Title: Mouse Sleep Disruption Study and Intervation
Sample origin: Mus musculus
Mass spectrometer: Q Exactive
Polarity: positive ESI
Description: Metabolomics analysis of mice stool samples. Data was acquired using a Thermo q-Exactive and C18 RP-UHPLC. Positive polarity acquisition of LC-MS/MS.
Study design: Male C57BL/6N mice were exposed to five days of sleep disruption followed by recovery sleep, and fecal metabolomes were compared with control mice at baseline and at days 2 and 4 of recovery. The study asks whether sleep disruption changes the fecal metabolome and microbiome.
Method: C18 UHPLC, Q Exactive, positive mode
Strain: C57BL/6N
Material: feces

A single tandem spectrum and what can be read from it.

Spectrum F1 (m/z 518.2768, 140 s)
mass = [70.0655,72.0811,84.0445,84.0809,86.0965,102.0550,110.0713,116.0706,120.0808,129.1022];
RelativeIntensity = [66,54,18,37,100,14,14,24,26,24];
label = ["C4H8N+","C4H10N+","C4H6NO+","C5H10N+","C5H12N+","C4H8NO2+","C5H8N3+","C5H10NO2+","",""]
Call: Tentative composition C22H40N5O9+. Another ion of the same compound would help confirm this.
